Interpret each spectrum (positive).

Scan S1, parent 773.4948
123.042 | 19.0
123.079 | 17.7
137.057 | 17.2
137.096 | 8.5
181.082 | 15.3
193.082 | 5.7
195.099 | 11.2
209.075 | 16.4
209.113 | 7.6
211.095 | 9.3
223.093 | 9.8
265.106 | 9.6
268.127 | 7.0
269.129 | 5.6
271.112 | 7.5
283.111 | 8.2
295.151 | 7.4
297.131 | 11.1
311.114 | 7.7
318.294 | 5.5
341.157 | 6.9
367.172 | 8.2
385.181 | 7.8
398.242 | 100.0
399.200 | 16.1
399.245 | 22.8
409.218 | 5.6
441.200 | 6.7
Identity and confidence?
Ion formula probably C42H66N6NaO6+. Another ion of the same compound would help confirm this. Retention time: 4.4 min.
Fragment ions: 123.079: C8H11O+ | 137.096: C9H13O+

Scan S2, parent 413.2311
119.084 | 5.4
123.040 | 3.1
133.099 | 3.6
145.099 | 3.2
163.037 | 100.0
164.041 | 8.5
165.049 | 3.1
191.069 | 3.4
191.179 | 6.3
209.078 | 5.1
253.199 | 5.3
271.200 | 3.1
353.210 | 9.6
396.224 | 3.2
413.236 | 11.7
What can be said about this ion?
Tentatively Stachybotrysin B, CC(=O)OC1CCC2(C)C(CCC(C)C23Cc2c(O)cc(CO)c(C=O)c2O3)C1(C)C or a related isomer (C25H34O6, [M+H-H2O]+). Retention time: 4.8 min.
Structure candidates for C25H34O6 [M+H-H2O]+, most likely first: Stachybotrysin B, CC(=O)OC1CCC2(C)C(CCC(C)C23Cc2c(O)cc(CO)c(C=O)c2O3)C1(C)C (0.06) | Myrothecisin C, CC(=O)OC1CC=C2C(CCC(C)C2(C)Cc2c(O)cc(CO)c(C=O)c2O)C1(C)C (0.05) | other (0.89)
Fragment ions: 119.084: C9H11+ | 163.037: C9H7O3+ | 191.179: C14H23+ | 353.210: C23H29O3+ loss of C2H4O2

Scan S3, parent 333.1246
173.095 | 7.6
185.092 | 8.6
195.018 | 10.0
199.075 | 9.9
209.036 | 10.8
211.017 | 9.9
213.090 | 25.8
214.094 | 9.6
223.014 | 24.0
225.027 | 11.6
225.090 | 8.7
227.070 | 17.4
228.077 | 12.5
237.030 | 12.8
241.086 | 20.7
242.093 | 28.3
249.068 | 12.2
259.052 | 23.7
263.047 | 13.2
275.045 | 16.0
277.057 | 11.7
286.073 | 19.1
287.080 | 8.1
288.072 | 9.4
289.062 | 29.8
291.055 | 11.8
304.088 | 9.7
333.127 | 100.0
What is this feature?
Precursor loses C2H6O to 287.080. No confident formula. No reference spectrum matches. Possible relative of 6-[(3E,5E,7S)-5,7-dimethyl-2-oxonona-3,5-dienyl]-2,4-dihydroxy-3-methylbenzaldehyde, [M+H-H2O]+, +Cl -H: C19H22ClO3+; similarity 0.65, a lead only. Retention time: 5.1 min.

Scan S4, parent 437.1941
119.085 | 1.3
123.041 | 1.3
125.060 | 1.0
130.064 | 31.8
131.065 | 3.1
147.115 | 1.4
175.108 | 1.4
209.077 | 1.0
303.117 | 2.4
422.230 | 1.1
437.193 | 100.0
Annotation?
Ion formula probably C24H30NaO6+. This scan alone may not settle the call. Retention time: 4.5 min.

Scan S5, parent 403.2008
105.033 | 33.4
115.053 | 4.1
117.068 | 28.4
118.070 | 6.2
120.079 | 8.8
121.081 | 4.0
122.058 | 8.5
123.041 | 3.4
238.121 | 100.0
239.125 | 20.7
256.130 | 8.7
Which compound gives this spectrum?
[M+H]+ of C25H26N2O3; best candidate, uncertain: NC(Cc1ccccc1)C(=O)OCC(Cc1ccccc1)NC(=O)c1ccccc1. Retention time: 3.6 min.
Structure candidates for C25H26N2O3 [M+H]+, most likely first: NC(Cc1ccccc1)C(=O)OCC(Cc1ccccc1)NC(=O)c1ccccc1 (0.52) | other (0.48)
Fragment ions: 105.033: C7H5O+ | 115.053: C9H7+ | 117.068: C9H9+ | 120.079: C8H10N+ | 122.058: C7H8NO+ | 238.121: C16H16NO+ | 256.130: C16H18NO2+

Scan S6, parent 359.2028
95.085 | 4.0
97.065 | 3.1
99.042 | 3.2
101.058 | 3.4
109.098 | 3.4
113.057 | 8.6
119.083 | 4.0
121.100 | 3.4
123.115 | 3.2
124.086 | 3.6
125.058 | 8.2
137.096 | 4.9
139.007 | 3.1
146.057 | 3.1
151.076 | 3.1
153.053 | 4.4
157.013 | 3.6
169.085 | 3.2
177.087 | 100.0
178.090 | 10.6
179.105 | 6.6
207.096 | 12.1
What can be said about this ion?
Ion formula probably C22H31O2S+. This scan alone may not settle the call. Some main peaks are unassigned, so the spectrum may be mixed. Retention time: 3.7 min.

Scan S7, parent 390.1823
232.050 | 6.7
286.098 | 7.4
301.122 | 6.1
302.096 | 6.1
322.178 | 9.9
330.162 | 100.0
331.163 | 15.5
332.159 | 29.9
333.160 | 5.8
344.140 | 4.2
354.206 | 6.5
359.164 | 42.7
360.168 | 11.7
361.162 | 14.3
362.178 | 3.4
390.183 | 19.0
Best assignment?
Ranked ion formulas (unconfirmed): C20H25FN3O4+, score 0.19. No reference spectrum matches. Retention time: 4.8 min.

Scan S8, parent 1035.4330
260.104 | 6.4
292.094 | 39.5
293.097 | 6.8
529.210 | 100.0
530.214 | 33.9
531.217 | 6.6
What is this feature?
The ion is C64H60N4NaO8+. Some main peaks are unassigned, so the spectrum may be mixed. Retention time: 5.0 min.

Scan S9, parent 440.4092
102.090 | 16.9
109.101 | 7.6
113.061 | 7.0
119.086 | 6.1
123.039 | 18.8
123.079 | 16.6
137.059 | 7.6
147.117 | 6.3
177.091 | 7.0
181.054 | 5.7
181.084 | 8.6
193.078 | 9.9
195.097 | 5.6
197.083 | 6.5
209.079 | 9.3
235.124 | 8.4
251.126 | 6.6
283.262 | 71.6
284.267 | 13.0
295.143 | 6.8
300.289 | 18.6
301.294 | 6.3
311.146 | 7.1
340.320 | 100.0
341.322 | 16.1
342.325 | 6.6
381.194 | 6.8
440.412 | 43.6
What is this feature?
Ion formula probably C27H54NO3+. This scan alone may not settle the call. Retention time: 5.2 min.
Fragment ions: 109.101: C8H13+ | 123.079: C8H11O+ | 137.059: C8H9O2+ | 147.117: C11H15+ | 283.262: C18H35O2+ | 300.289: C18H38NO2+ | 340.320: C21H42NO2+ | 440.412: precursor

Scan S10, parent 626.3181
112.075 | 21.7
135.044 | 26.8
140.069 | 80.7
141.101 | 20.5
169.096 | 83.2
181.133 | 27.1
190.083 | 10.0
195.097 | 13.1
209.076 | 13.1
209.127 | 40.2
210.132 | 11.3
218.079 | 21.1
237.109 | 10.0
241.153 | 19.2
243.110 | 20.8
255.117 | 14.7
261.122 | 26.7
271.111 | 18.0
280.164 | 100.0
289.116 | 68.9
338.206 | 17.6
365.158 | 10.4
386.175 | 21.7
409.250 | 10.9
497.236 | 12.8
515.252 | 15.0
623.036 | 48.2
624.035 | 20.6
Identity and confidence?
C32H44N5O8+; most likely C32H43N5O8 as [M+H]+. No structure assigned. Retention time: 3.9 min.
Fragment ions: 112.075: C6H10NO+ | 135.044: C8H7O2+ | 140.069: C7H10NO2+ | 141.101: C7H13N2O+ | 169.096: C8H13N2O2+ | 181.133: C10H17N2O+ | 195.097: C6H15N2O5+ | 209.127: C11H17N2O2+ | 218.079: C12H12NO3+ | 241.153: C12H21N2O3+ | 243.110: C14H15N2O2+ | 261.122: C14H17N2O3+ | 280.164: C14H22N3O3+ | 289.116: C15H17N2O4+ | 338.206: C17H28N3O4+ | 515.252: C31H35N2O5+

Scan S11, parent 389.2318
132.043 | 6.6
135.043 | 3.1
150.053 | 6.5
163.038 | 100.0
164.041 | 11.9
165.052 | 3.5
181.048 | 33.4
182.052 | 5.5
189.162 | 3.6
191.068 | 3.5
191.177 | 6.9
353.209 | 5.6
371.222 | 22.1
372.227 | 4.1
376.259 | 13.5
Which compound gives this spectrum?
Tentatively Mer-NF5003E, CC1CCC2C(C)(C)C(O)CCC2(C)C12Cc1c(O)cc(CO)c(C=O)c1O2 or a related isomer (C23H32O5, [M+H]+). Retention time: 4.4 min.
Structure candidates for C23H32O5 [M+H]+, most likely first: Mer-NF5003E, CC1CCC2C(C)(C)C(O)CCC2(C)C12Cc1c(O)cc(CO)c(C=O)c1O2 (0.35) | Myrothecisin D, CC1CCC2C(=CCC(O)C2(C)C)C1(C)Cc1c(O)cc(CO)c(C=O)c1O (0.19) | CC1CCC2C(C)(C)C(O)CCC2(C)C12Cc1c(cc(CO)c(C=O)c1O)O2 (0.13) | other (0.33)
Fragment ions: 163.038: C9H7O3+ | 181.048: C9H9O4+ | 191.177: C14H23+ | 353.209: C23H29O3+ loss of 2 H2O

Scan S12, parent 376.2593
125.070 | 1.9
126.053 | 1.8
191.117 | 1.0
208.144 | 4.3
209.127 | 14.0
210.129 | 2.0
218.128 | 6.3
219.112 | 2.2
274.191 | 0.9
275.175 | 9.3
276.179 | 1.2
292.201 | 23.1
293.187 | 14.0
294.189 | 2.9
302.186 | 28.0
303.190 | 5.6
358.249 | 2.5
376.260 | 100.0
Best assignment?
Likely CC(C)(C)C(=O)Nc1cc(NC(=O)C(C)(C)C)cc(NC(=O)C(C)(C)C)c1 (C21H33N3O3, [M+H]+). Class: Benzene and substituted derivatives. Retention time: 4.4 min.
Structure candidates for C21H33N3O3 [M+H]+, most likely first: CC(C)(C)C(=O)Nc1cc(NC(=O)C(C)(C)C)cc(NC(=O)C(C)(C)C)c1 (0.71) | other (0.29)
Fragment ions: 125.070: C6H9N2O+ | 126.053: C6H8NO2+ | 208.144: C11H18N3O+ | 209.127: C11H17N2O2+ | 218.128: C12H16N3O+ | 219.112: C12H15N2O2+ | 275.175: C16H23N2O2+ (piece *c1cc(NC(=O)C(C)(C)C)cc(NC(=O)C(C)(C)C)c1) | 358.249: C21H32N3O2+ loss of H2O | 376.260: precursor

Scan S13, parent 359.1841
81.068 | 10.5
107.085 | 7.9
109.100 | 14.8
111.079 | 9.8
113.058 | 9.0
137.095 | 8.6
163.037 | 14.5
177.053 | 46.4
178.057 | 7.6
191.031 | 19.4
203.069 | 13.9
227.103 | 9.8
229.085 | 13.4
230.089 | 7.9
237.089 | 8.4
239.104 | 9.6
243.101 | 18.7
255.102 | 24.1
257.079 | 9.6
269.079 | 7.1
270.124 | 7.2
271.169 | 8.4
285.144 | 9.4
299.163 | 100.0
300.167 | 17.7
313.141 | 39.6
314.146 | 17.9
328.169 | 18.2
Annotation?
C21H27O5+; most likely C21H26O5 as [M+H]+. No structure assigned. Retention time: 5.2 min.
Fragment ions: 81.068: C6H9+ | 107.085: C8H11+ | 109.100: C8H13+ | 111.079: C7H11O+ | 113.058: C6H9O2+ | 137.095: C9H13O+ | 163.037: C9H7O3+ | 177.053: C10H9O3+ | 191.031: C10H7O4+ | 203.069: C12H11O3+ | 227.103: C15H15O2+ | 229.085: C14H13O3+ | 239.104: C16H15O2+ | 243.101: C15H15O3+ | 257.079: C15H13O4+ | 271.169: C18H23O2+ loss of C3H4O3 | 285.144: C18H21O3+ loss of C3H6O2 | 299.163: C19H23O3+ loss of C2H4O2 | 313.141: C19H21O4+ loss of C2H6O

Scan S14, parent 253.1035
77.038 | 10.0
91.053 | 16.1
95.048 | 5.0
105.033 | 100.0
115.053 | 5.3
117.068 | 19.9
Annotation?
Low-mass fragments fit 91.053 C7H7+, 77.038 C6H5+. Commonly read as 91.053 (benzyl or tropylium), though other structures fit. Ranked ion formulas (unconfirmed): C9H21N2O2S2+, score 0.16. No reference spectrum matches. Retention time: 3.6 min.

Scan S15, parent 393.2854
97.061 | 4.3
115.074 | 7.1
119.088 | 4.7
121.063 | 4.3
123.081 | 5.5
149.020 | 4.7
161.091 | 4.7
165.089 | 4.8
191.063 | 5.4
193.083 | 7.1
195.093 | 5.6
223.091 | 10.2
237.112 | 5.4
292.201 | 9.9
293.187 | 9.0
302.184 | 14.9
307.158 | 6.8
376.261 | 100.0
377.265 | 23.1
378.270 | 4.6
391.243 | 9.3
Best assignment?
The ion is C21H37N4O3+. This scan alone may not settle the call. Retention time: 4.5 min.

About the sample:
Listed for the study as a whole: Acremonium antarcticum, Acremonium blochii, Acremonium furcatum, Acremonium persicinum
MS platform: impact HD
Preparation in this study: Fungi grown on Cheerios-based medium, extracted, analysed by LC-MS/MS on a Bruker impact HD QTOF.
Method: LC-MS/MS, Bruker impact HD
Medium: Cheerios-based medium
Data set: Metabolomic fungi samples grown on a Cheerios-based medium
Keywords: Metabolomic, fungi, Microbes, Cheerios
Accession: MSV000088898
